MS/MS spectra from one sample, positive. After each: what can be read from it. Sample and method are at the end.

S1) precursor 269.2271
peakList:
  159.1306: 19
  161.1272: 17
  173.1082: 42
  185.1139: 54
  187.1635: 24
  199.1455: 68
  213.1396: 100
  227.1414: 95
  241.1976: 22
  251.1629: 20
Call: Best ion formula, uncertain: C20H29+. This scan alone may not settle the call. Much of the strong signal is not assigned to this ion. tR 6.8 min.

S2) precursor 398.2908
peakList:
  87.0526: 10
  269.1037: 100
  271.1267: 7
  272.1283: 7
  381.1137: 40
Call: The ion is C22H40NO5+. This scan alone may not settle the call. Much of the strong signal is not assigned to this ion. tR 6.9 min.

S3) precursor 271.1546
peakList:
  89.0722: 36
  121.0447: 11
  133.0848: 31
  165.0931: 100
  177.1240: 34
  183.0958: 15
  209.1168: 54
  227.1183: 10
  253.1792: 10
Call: The ion is C14H23O5+. This scan alone may not settle the call. Much of the strong signal is not assigned to this ion. tR 6.2 min.

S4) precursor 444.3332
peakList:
  121.0652: 31  # C8H9O+
  133.0865: 51
  165.0917: 48  # C10H13O2+
  177.1128: 10
  209.1179: 24  # C12H17O3+
  227.1288: 8  # C12H19O4+
  233.1908: 16  # C16H25O+ (*CCOc1ccc(C(C)(C)CC(C)(C)C)cc1)
  277.2173: 29
  315.1815: 100  # C16H27O6+ (*c1ccc(OCCOCCOCCOCCOCCO)cc1)
  427.3073: 10  # C24H43O6+
Call: Likely CC(C)(C)CC(C)(C)c1ccc(OCCOCCOCCOCCOCCO)cc1 (C24H42O6, [M+NH4]+). tR 6.0 min.
Ranked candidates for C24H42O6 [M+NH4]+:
CC(C)(C)CC(C)(C)c1ccc(OCCOCCOCCOCCOCCO)cc1 (71%)
CCCCCC(C)(C)c1ccc(OCCOCCOCCOCCOCCO)cc1 (4%)
not listed (25%)

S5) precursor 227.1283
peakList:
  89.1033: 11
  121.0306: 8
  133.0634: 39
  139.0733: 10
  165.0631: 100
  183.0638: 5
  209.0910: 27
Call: The ion is C12H19O4+. This scan alone may not settle the call. Much of the strong signal is not assigned to this ion. tR 6.3 min.

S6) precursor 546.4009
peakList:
  121.0651: 34  # C8H9O+
  133.0864: 100
  147.0810: 13  # C10H11O+
  165.0916: 48  # C10H13O2+
  177.1127: 25
  209.1179: 23  # C12H17O3+
  247.2065: 52  # C17H27O+
  291.2329: 86  # C19H31O2+
  335.2592: 7
  403.2342: 18  # C20H35O8+
Call: Tentatively CCCCCCCCCc1ccc(OCCOCCOCCOCCOCCOCCOCCO)cc1 or a related isomer (C29H52O8, [M+NH4]+). tR 6.6 min.
Ranked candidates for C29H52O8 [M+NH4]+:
CCCCCCCCCc1ccc(OCCOCCOCCOCCOCCOCCOCCO)cc1 (21%)
CCCCCCC(C)(C)c1ccc(OCCOCCOCCOCCOCCOCCOCCO)cc1 (17%)
not listed (62%)

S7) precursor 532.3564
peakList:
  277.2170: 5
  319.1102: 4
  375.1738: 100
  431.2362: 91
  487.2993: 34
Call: Neutral losses: C2H7N to 487.2993. Tentative formulas, best first: C30H50N3O3S+ (100% of fragment height). tR 5.7 min.

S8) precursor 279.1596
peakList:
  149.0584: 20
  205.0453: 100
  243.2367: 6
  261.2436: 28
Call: The ion is C16H23O4+. This scan alone may not settle the call. Much of the strong signal is not assigned to this ion. tR 6.4 min.

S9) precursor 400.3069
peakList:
  121.0650: 27  # C8H9O+
  133.0862: 20
  165.0916: 35  # C10H13O2+
  177.1129: 6
  183.1022: 5  # C10H15O3+
  209.1176: 11  # C12H17O3+
  271.1549: 100  # C14H23O5+
  277.2166: 9
Call: Tentatively Triton X-45(n=4), CC(C)(C)CC(C)(C)c1ccc(OCCOCCOCCOCCO)cc1 (C22H38O5, [M+NH4]+). tR 6.3 min.
Ranked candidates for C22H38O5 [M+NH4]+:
Triton X-45(n=4), CC(C)(C)CC(C)(C)c1ccc(OCCOCCOCCOCCO)cc1 (62%)
CCCCCC(C)(C)c1ccc(OCCOCCOCCOCCO)cc1 (4%)
not listed (34%)

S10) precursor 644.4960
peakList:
  97.1014: 5  # C7H13+
  117.0914: 11  # C6H13O2+
  131.0708: 5  # C6H11O3+
  133.0865: 100  # C6H13O3+
  177.1128: 29  # C8H17O4+
  257.2489: 4  # C16H33O2+
Call: Tentatively CCCCCCCCCCCCOCCOCCOCCOCCOCCOCCOCCOCCOCCOCCO or a related isomer (C32H66O11, [M+NH4]+). tR 6.9 min.
Ranked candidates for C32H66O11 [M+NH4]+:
CCCCCCCCCCCCOCCOCCOCCOCCOCCOCCOCCOCCOCCOCCO (70%)
not listed (30%)

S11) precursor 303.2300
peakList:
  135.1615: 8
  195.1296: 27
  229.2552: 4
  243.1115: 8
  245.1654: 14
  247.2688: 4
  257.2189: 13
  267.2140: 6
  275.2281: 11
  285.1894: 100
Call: Best ion formula, uncertain: C20H31O2+. This scan alone may not settle the call. Much of the strong signal is not assigned to this ion. tR 7.0 min.

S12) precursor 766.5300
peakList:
  121.0653: 11  # C8H9O+
  131.0709: 11  # C6H11O3+
  133.0866: 100  # C6H13O3+
  147.0811: 10  # C10H11O+
  165.0918: 15  # C10H13O2+
  177.1129: 30  # C8H17O4+
  247.2068: 49  # C17H27O+
  273.2228: 10  # C19H29O+
  291.2333: 81  # C19H31O2+
  335.2595: 8  # C21H35O3+
Call: Tentatively CCCCCCCCCc1ccc(OCCOCCOCCOCCOCCOCCOCCOCCOCCOCCOCCOCCO)cc1 or a related isomer (C39H72O13, [M+NH4]+). Likely class: Phenol ethers. tR 6.2 min.
Ranked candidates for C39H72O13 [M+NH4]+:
CCCCCCCCCc1ccc(OCCOCCOCCOCCOCCOCCOCCOCCOCCOCCOCCOCCO)cc1 (36%)
CCC(C)CCC(CC)c1ccc(OCCOCCOCCOCCOCCOCCOCCOCCOCCOCCOCCOCCO)cc1 (4%)
CCCCCCC(C)(C)c1ccc(OCCOCCOCCOCCOCCOCCOCCOCCOCCOCCOCCOCCO)cc1 (3%)
not listed (57%)

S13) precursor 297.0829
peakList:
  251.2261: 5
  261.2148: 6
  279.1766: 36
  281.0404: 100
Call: Likely siloxane background ion. This scan alone may not settle the call. tR 6.6 min.

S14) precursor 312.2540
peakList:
  95.0492: 6  # C6H7O+
  121.0651: 30  # C8H9O+
  165.0915: 16  # C10H13O2+
  183.1022: 100  # C10H15O3+
  312.2557: 4  # C18H34NO3+ (precursor)
Call: Tentatively NP-40, CC(C)(C)CC(C)(C)c1ccc(OCCOCCO)cc1 (C18H30O3, [M+NH4]+). tR 6.4 min.
Ranked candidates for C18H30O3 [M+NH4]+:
NP-40, CC(C)(C)CC(C)(C)c1ccc(OCCOCCO)cc1 (55%)
not listed (45%)

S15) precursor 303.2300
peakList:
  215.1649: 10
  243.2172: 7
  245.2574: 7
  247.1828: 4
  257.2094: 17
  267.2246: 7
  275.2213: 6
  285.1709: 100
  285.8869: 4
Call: Best ion formula, uncertain: C20H31O2+. This scan alone may not settle the call. Much of the strong signal is not assigned to this ion. tR 6.5 min.

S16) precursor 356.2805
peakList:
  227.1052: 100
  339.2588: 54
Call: The ion is C20H38NO4+. This scan alone may not settle the call. Much of the strong signal is not assigned to this ion. tR 6.5 min.

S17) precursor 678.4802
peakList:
  121.0652: 20  # C8H9O+
  133.0865: 100  # C6H13O3+
  147.0811: 15  # C10H11O+
  149.0968: 8  # C10H13O+
  165.0917: 22  # C10H13O2+
  177.1128: 25  # C8H17O4+
  209.1181: 9  # C12H17O3+
  247.2067: 60  # C17H27O+
  273.2225: 9  # C19H29O+
  291.2332: 86  # C19H31O2+
Call: Tentatively CCCCCCCCCc1ccc(OCCOCCOCCOCCOCCOCCOCCOCCOCCOCCO)cc1 or a related isomer (C35H64O11, [M+NH4]+). tR 6.3 min.
Ranked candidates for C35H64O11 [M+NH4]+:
CCCCCCCCCc1ccc(OCCOCCOCCOCCOCCOCCOCCOCCOCCOCCO)cc1 (34%)
CC(C)CC(C)CC(C)c1ccc(OCCOCCOCCOCCOCCOCCOCCOCCOCCOCCO)cc1 (6%)
CCC(C)CCC(CC)c1ccc(OCCOCCOCCOCCOCCOCCOCCOCCOCCOCCO)cc1 (6%)
CCCCCCC(C)(C)c1ccc(OCCOCCOCCOCCOCCOCCOCCOCCOCCOCCO)cc1 (4%)
CC(C)CCCCCCc1ccc(OCCOCCOCCOCCOCCOCCOCCOCCOCCOCCO)cc1 (3%)
not listed (47%)

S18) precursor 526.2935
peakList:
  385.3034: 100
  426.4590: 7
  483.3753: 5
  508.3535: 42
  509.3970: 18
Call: The ion is C27H45NO7P+. This scan alone may not settle the call. tR 6.6 min.

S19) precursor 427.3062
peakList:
  121.0652: 94  # C8H9O+
  133.0865: 83
  147.0811: 19  # C10H11O+
  165.0917: 100  # C10H13O2+
  177.1128: 13
  209.1180: 32  # C12H17O3+
  227.1286: 9  # C12H19O4+
  233.1909: 47  # C16H25O+
  277.2174: 53  # C18H29O2+
  315.1815: 53  # C16H27O6+
Call: Tentatively CC(C)(C)CC(C)(C)c1ccc(OCCOCCOCCOCCOCCO)cc1 (C24H42O6, [M+H]+). Likely class: Benzene and substituted derivatives. tR 6.1 min.
Ranked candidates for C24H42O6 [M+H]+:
CC(C)(C)CC(C)(C)c1ccc(OCCOCCOCCOCCOCCO)cc1 (69%)
CCCCCC(C)(C)c1ccc(OCCOCCOCCOCCOCCO)cc1 (4%)
not listed (27%)

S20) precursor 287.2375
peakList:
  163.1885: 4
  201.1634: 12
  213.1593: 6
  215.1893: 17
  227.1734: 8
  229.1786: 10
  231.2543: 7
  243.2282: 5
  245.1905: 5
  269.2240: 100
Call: Best ion formula, uncertain: C20H31O+. tR 7.0 min.

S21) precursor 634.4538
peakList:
  121.0653: 21  # C8H9O+
  133.0866: 100  # C6H13O3+
  147.0811: 14  # C10H11O+
  149.0967: 7  # C10H13O+
  165.0918: 26  # C10H13O2+
  177.1129: 23  # C8H17O4+
  209.1182: 11  # C12H17O3+
  247.2069: 56  # C17H27O+
  273.2228: 8  # C19H29O+
  291.2334: 86  # C19H31O2+
Call: Tentatively Nonoxynol-9, CCCCCCCCCc1ccc(OCCOCCOCCOCCOCCOCCOCCOCCOCCO)cc1 (C33H60O10, [M+NH4]+). tR 6.4 min.
Ranked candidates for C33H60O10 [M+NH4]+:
Nonoxynol-9, CCCCCCCCCc1ccc(OCCOCCOCCOCCOCCOCCOCCOCCOCCO)cc1 (52%)
CCC(C)CCC(CC)c1ccc(OCCOCCOCCOCCOCCOCCOCCOCCOCCO)cc1 (7%)
CCC(C)CC(C)(CC)c1ccc(OCCOCCOCCOCCOCCOCCOCCOCCOCCO)cc1 (6%)
CCCCCCC(C)(C)c1ccc(OCCOCCOCCOCCOCCOCCOCCOCCOCCO)cc1 (5%)
not listed (30%)

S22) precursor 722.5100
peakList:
  121.0652: 11  # C8H9O+
  131.0708: 10  # C6H11O3+
  133.0865: 100  # C6H13O3+
  147.0810: 10  # C10H11O+
  165.0917: 16  # C10H13O2+
  177.1128: 30  # C8H17O4+
  209.1180: 8  # C12H17O3+
  247.2066: 40  # C17H27O+
  273.2226: 10  # C19H29O+
  291.2332: 79  # C19H31O2+
Call: Tentatively CCCCCCCCCc1ccc(OCCOCCOCCOCCOCCOCCOCCOCCOCCOCCOCCO)cc1 or a related isomer (C37H68O12, [M+NH4]+). tR 6.3 min.
Ranked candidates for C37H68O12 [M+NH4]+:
CCCCCCCCCc1ccc(OCCOCCOCCOCCOCCOCCOCCOCCOCCOCCOCCO)cc1 (39%)
CCCCCCC(C)(C)c1ccc(OCCOCCOCCOCCOCCOCCOCCOCCOCCOCCOCCO)cc1 (5%)
CCC(C)CCC(CC)c1ccc(OCCOCCOCCOCCOCCOCCOCCOCCOCCOCCOCCO)cc1 (5%)
CCCCCC(C)(CC)c1ccc(OCCOCCOCCOCCOCCOCCOCCOCCOCCOCCOCCO)cc1 (4%)
not listed (47%)

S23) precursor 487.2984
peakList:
  319.1107: 18  # C17H20O4P+
  375.1737: 100  # C21H28O4P+
  431.2363: 16  # C25H36O4P+
Call: Tentatively CC(C)(C)c1cc2c(c(C(C)(C)C)c1)OP(=O)(O)Oc1c(cc(C(C)(C)C)cc1C(C)(C)C)C2 (C29H43O4P, [M+H]+). Likely class: Organic phosphoric acids and derivatives. tR 5.6 min.
Ranked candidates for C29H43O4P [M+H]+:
CC(C)(C)c1cc2c(c(C(C)(C)C)c1)OP(=O)(O)Oc1c(cc(C(C)(C)C)cc1C(C)(C)C)C2 (54%)
CC(C)(C)c1ccc2c(C(C)(C)C)c1Cc1c(C(C)(C)C)ccc(c1C(C)(C)C)OP(=O)(O)O2 (4%)
COP1(=O)Oc2c(cc(C(C)(C)C)cc2C(C)(C)C)-c2cc(C(C)(C)C)cc(C(C)(C)C)c2O1 (4%)
CC(C)(C)c1cc2c(c(C(C)(C)C)c1)Cc1c(cc(C(C)(C)C)cc1C(C)(C)C)OP(=O)(O)O2 (4%)
not listed (34%)

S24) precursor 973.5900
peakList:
  319.1302: 7
  375.1782: 42  # C28H23O+
  431.2441: 38
  487.3026: 100
Call: Best ion formula, uncertain: C58H87O8P2+. This scan alone may not settle the call. tR 6.0 min.

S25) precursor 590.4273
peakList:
  121.0653: 26  # C8H9O+
  133.0865: 100
  147.0811: 14  # C10H11O+
  165.0918: 37  # C10H13O2+
  177.1129: 26
  209.1181: 16  # C12H17O3+
  247.2068: 56  # C17H27O+
  291.2333: 90  # C19H31O2+
  335.2596: 7
  447.2610: 7  # C22H39O9+
Call: Tentatively CCCCCCCCCc1ccc(OCCOCCOCCOCCOCCOCCOCCOCCO)cc1 or a related isomer (C31H56O9, [M+NH4]+). tR 6.5 min.
Ranked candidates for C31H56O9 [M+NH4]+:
CCCCCCCCCc1ccc(OCCOCCOCCOCCOCCOCCOCCOCCO)cc1 (32%)
CCCCCCC(C)(C)c1ccc(OCCOCCOCCOCCOCCOCCOCCOCCO)cc1 (6%)
CCC(C)CCC(CC)c1ccc(OCCOCCOCCOCCOCCOCCOCCOCCO)cc1 (4%)
CCCCC(CCCC)c1ccc(OCCOCCOCCOCCOCCOCCOCCOCCO)cc1 (4%)
CCCCCC(C)(CC)c1ccc(OCCOCCOCCOCCOCCOCCOCCOCCO)cc1 (3%)
not listed (51%)

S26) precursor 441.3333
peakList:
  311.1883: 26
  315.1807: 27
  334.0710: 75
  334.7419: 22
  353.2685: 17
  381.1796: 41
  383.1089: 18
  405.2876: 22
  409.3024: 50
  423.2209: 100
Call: The ion is C24H45N2O5+. This ion alone may not settle the call. Much of the strong signal is not assigned to this ion. tR 6.2 min.

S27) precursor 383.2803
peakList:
  121.0653: 100  # C8H9O+
  133.0866: 38
  147.0811: 13  # C10H11O+
  165.0918: 82  # C10H13O2+
  177.1129: 7
  183.1023: 6  # C10H15O3+
  209.1182: 20  # C12H17O3+
  233.1910: 20  # C16H25O+ (*CCOc1ccc(C(C)(C)CC(C)(C)C)cc1)
  271.1552: 53  # C14H23O5+ (*c1ccc(OCCOCCOCCOCCO)cc1)
  277.2175: 16  # C18H29O2+ (*CCOCCOc1ccc(C(C)(C)CC(C)(C)C)cc1)
Call: Likely Triton X-45(n=4), CC(C)(C)CC(C)(C)c1ccc(OCCOCCOCCOCCO)cc1 (C22H38O5, [M+H]+). tR 6.1 min.
Ranked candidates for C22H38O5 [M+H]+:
Triton X-45(n=4), CC(C)(C)CC(C)(C)c1ccc(OCCOCCOCCOCCO)cc1 (75%)
not listed (25%)

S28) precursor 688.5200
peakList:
  117.0914: 13  # C6H13O2+
  131.0707: 5  # C6H11O3+
  133.0864: 100  # C6H13O3+
  177.1127: 34  # C8H17O4+
  221.1390: 6  # C10H21O5+
  257.2485: 9  # C16H33O2+
  301.2746: 5  # C18H37O3+
Call: Tentatively CCCCCCCCCCCCOCCOCCOCCOCCOCCOCCOCCOCCOCCOCCOCCO or a related isomer (C34H70O12, [M+NH4]+). tR 6.8 min.
Ranked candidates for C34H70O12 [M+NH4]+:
CCCCCCCCCCCCOCCOCCOCCOCCOCCOCCOCCOCCOCCOCCOCCO (69%)
not listed (31%)

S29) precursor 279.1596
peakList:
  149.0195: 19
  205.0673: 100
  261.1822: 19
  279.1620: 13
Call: Best ion formula, uncertain: C16H23O4+. Much of the strong signal is not assigned to this ion. tR 6.0 min.

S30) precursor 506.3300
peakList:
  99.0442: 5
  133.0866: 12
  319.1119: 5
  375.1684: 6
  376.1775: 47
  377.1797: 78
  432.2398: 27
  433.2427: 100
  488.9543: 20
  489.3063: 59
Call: Neutral losses: NH3 to 489.3063. Tentative formulas, best first: C25H48NO9+ (63% of fragment height). tR 5.7 min.

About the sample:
Mass spectrometer: LTQ Velos ETD
Run type: pooled QC
Method: LC-MS/MS lipidomics, positive mode
Data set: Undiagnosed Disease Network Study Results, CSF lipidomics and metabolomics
